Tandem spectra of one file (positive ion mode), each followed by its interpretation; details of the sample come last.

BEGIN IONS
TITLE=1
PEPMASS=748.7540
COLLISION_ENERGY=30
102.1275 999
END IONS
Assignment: Best ion formula, uncertain: C49H98NO3+. This scan alone may not settle the call. Estimated probability 0.71. Elutes at 20.0 min.
Fragment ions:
102.1275 = C6H16N+

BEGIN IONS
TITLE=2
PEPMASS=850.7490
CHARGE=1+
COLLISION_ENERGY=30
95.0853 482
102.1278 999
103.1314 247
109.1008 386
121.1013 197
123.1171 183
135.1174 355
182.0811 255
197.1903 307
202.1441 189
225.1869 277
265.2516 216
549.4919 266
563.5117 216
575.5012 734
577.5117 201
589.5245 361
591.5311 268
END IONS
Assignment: Small ions: 123.1171 C9H15+, 121.1013 C9H13+, 109.1008 C8H13+, 102.1278 C6H16N+, 95.0853 C7H11+. The spectrum may be mixed. Elutes at 20.0 min.

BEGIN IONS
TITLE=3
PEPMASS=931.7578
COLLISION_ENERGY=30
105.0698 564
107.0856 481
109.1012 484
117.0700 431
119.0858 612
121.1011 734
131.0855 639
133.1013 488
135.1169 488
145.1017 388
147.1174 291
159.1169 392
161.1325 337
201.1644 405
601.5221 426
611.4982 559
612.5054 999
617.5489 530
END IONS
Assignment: Composition C60H100NO6+; not identified further. Likely class: Glycerolipids. The selected precursor is its M+1 isotope peak. Estimated probability 0.98. Elutes at 20.1 min.

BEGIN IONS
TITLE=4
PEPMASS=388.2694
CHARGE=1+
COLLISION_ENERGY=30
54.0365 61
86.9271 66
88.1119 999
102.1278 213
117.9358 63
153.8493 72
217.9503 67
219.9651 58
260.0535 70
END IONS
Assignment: Best ion formula, uncertain: C20H38NO6+. Estimated probability 0.78. Elutes at 20.0 min.
Fragment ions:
88.1119 = C5H14N+
102.1278 = C6H16N+

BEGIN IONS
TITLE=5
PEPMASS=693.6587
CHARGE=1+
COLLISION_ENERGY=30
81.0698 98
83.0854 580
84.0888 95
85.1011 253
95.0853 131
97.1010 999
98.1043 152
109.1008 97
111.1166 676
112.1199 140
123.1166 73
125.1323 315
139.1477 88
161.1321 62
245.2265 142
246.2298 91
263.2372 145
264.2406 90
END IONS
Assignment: Best ion formula, uncertain: C44H86NO4+. The selected precursor is its M+1 isotope peak. Estimated probability 0.87. Elutes at 20.0 min.

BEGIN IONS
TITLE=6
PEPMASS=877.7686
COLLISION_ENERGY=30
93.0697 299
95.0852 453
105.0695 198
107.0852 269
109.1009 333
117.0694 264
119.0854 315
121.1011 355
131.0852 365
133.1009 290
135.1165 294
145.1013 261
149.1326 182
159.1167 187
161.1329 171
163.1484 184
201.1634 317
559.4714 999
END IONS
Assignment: Best ion formula, uncertain: C54H102NO7+. Elutes at 20.0 min.

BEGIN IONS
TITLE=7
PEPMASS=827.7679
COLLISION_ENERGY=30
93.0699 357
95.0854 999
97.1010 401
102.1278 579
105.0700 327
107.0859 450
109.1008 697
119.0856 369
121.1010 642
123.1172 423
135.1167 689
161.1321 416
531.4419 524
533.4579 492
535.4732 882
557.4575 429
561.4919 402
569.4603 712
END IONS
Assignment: Small ions: 161.1321 C12H17+, 135.1167 C10H15+, 121.1010 C9H13+, 119.0856 C9H11+, 109.1008 C8H13+, 105.0700 C8H9+, 102.1278 C6H16N+, 97.1010 C7H13+, 95.0854 C7H11+, 93.0699 C7H9+. The spectrum may be mixed. Elutes at 20.0 min.

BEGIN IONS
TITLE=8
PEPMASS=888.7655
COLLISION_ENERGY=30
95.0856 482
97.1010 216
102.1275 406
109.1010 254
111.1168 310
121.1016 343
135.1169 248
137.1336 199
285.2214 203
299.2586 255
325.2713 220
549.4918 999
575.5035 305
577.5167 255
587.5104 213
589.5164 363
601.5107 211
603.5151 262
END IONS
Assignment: Small ions: 135.1169 C10H15+, 111.1168 C8H15+, 109.1010 C8H13+, 102.1275 C6H16N+, 97.1010 C7H13+, 95.0856 C7H11+. Elutes at 20.1 min.

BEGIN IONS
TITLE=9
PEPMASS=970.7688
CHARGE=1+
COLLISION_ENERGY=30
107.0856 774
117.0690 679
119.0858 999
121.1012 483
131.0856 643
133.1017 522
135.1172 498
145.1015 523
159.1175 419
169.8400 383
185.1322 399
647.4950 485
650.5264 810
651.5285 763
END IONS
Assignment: Best ion formula, uncertain: C57H105NNaO9+. Another ion of the same compound would help confirm this. Estimated probability 0.78. Elutes at 20.0 min.
Fragment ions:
107.0856 = C8H11+
117.0690 = C9H9+
119.0858 = C9H11+
121.1012 = C9H13+
131.0856 = C10H11+
133.1017 = C10H13+
135.1172 = C10H15+
145.1015 = C11H13+
159.1175 = C12H15+
185.1322 = C14H17+

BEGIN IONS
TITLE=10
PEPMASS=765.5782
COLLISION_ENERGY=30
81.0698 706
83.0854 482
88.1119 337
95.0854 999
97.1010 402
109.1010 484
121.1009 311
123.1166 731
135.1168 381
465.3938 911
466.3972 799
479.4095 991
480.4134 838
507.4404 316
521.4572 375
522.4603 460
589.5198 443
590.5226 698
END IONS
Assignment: Small ions: 135.1168 C10H15+, 123.1166 C9H15+, 121.1009 C9H13+, 109.1010 C8H13+, 97.1010 C7H13+, 95.0854 C7H11+, 88.1119 C5H14N+, 83.0854 C6H11+, 81.0698 C6H9+. The spectrum may be mixed. Elutes at 20.0 min.

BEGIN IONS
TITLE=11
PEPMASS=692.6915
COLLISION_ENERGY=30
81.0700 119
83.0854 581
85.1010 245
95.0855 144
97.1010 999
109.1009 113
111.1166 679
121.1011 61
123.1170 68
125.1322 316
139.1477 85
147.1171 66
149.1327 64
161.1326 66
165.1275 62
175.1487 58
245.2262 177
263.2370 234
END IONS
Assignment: Ion C45H90NO3+, likely [M+NH4]+ of C45H86O3; structure open. Estimated probability 0.87. The spectrum may be mixed. Elutes at 20.1 min.
Fragment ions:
81.0700 = C6H9+
83.0854 = C6H11+
85.1010 = C6H13+
95.0855 = C7H11+
97.1010 = C7H13+
109.1009 = C8H13+
111.1166 = C8H15+
121.1011 = C9H13+
123.1170 = C9H15+
125.1322 = C9H17+
139.1477 = C10H19+
147.1171 = C11H15+
149.1327 = C11H17+
161.1326 = C12H17+
165.1275 = C11H17O+
175.1487 = C13H19+
245.2262 = C18H29+
263.2370 = C18H31O+

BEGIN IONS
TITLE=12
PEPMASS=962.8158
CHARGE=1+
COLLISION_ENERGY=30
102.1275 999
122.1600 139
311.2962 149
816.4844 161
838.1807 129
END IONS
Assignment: Best ion formula, uncertain: C62H108NO6+. This scan alone may not settle the call. Estimated probability 0.88. Elutes at 20.0 min.

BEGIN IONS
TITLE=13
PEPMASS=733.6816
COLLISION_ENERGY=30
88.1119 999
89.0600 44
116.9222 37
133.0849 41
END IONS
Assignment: Best ion formula, uncertain: C46H89N2O4+. Another ion of the same compound would help confirm this. Estimated probability 0.69. Elutes at 20.0 min.
Fragment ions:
88.1119 = C5H14N+

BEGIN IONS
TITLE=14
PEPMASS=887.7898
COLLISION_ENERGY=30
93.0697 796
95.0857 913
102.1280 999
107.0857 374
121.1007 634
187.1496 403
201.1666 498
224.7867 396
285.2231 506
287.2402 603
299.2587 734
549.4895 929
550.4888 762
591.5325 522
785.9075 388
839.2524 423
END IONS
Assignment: Composition C56H104NO6+; not identified further. The selected precursor is its M+1 isotope peak. Elutes at 20.0 min.

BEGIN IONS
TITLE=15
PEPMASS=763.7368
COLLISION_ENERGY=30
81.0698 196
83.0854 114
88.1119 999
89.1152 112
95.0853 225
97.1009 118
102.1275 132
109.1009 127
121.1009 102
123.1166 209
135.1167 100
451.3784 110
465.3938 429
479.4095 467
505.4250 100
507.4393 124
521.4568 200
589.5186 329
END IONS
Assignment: Small ions: 135.1167 C10H15+, 123.1166 C9H15+, 121.1009 C9H13+, 109.1009 C8H13+, 102.1275 C6H16N+, 97.1009 C7H13+, 95.0853 C7H11+, 88.1119 C5H14N+, 83.0854 C6H11+, 81.0698 C6H9+. Elutes at 20.0 min.

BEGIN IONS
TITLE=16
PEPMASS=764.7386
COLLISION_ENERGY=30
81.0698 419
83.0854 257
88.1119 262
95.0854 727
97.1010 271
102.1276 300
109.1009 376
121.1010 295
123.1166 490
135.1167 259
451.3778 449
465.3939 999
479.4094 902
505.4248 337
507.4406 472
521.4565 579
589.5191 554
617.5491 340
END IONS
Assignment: Small ions: 135.1167 C10H15+, 123.1166 C9H15+, 121.1010 C9H13+, 109.1009 C8H13+, 102.1276 C6H16N+, 97.1010 C7H13+, 95.0854 C7H11+, 88.1119 C5H14N+, 83.0854 C6H11+, 81.0698 C6H9+. The spectrum may be mixed. Elutes at 20.0 min.

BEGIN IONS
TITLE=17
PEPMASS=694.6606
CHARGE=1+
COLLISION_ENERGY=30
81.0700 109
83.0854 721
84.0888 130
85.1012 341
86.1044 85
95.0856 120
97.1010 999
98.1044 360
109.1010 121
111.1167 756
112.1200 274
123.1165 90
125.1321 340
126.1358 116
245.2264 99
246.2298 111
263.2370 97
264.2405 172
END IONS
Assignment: Small ions: 125.1321 C9H17+, 123.1165 C9H15+, 111.1167 C8H15+, 109.1010 C8H13+, 97.1010 C7H13+, 95.0856 C7H11+, 85.1012 C6H13+, 83.0854 C6H11+, 81.0700 C6H9+. Elutes at 20.0 min.

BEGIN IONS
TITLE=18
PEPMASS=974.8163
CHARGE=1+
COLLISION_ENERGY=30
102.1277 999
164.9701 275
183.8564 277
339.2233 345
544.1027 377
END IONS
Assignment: Best ion formula, uncertain: C63H108NO6+. Elutes at 20.0 min.

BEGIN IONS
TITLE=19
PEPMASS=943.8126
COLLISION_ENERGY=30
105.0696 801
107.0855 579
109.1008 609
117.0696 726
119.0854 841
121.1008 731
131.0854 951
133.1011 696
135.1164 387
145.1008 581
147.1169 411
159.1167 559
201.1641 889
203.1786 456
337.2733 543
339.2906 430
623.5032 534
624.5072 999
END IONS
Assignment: Small ions: 159.1167 C12H15+, 147.1169 C11H15+, 145.1008 C11H13+, 135.1164 C10H15+, 133.1011 C10H13+, 131.0854 C10H11+, 121.1008 C9H13+, 119.0854 C9H11+, 117.0696 C9H9+, 109.1008 C8H13+, 107.0855 C8H11+, 105.0696 C8H9+. The spectrum may be mixed. Elutes at 20.0 min.

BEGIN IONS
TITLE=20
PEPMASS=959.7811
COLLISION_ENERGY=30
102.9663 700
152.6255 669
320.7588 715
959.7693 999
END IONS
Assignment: Best ion formula, uncertain: C61H103N2O6+. Another ion of the same compound would help confirm this. Much of the strong signal is not assigned to this ion. Elutes at 20.0 min.

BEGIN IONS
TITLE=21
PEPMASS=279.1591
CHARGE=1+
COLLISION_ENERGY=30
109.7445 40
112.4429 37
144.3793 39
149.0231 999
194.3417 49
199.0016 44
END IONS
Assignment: Composition C16H23O4+; not identified further. Likely class: Benzene and substituted derivatives. This scan alone may not settle the call. Estimated probability 0.98. Elutes at 20.1 min.
Candidates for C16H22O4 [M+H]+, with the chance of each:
Dibutyl phthalate, CCCCOC(=O)c1ccccc1C(=O)OCCCC: 0.29
Diisobutyl phthalate, CC(C)COC(=O)c1ccccc1C(=O)OCC(C)C: 0.10
Octyl hydrogen phthalate, CCCCCCCCOC(=O)c1ccccc1C(=O)O: 0.08
not listed: 0.53
Fragment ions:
149.0231 = C8H5O3+

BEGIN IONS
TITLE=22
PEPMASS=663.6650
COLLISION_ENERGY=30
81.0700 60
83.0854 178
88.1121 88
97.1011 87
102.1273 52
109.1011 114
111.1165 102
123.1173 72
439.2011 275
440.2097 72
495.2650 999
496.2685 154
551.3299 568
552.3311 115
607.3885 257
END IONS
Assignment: Best ion formula, uncertain: C44H87O3+. Another ion of the same compound would help confirm this. Much of the strong signal is not assigned to this ion. Elutes at 20.1 min.

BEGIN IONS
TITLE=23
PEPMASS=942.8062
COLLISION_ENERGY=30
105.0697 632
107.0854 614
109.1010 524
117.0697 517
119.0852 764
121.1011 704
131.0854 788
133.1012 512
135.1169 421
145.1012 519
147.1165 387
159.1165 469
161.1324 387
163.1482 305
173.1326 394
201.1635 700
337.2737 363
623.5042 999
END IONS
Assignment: Small ions: 173.1326 C13H17+, 163.1482 C12H19+, 161.1324 C12H17+, 159.1165 C12H15+, 147.1165 C11H15+, 145.1012 C11H13+, 135.1169 C10H15+, 133.1012 C10H13+, 131.0854 C10H11+, 121.1011 C9H13+, 119.0852 C9H11+, 117.0697 C9H9+, 109.1010 C8H13+, 107.0854 C8H11+, 105.0697 C8H9+. The spectrum may be mixed. Elutes at 20.0 min.

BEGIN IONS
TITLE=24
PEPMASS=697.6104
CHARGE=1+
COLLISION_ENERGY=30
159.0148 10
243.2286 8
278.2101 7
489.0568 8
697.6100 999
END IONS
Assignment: Best ion formula, uncertain: C44H82NaO4+. Another ion of the same compound would help confirm this. Elutes at 20.0 min.

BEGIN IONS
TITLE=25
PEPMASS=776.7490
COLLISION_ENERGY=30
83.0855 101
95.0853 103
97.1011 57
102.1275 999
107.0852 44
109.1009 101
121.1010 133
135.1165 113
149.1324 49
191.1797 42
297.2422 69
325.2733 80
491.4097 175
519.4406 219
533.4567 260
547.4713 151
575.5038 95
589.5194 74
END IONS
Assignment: Small ions: 135.1165 C10H15+, 121.1010 C9H13+, 109.1009 C8H13+, 102.1275 C6H16N+, 97.1011 C7H13+, 95.0853 C7H11+, 83.0855 C6H11+. Elutes at 20.0 min.

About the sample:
Organism: Caenorhabditis elegans
Mass spectrometer: Thermo Orbitrap ID-X Tribrid
Time: day 1 adult
Method: positive mode lipidomics, C18
Medium: NGM plates with OP50, 51 mM NaCl
Genotype: wild type
Material: whole worms (day 1 adults)
Sample: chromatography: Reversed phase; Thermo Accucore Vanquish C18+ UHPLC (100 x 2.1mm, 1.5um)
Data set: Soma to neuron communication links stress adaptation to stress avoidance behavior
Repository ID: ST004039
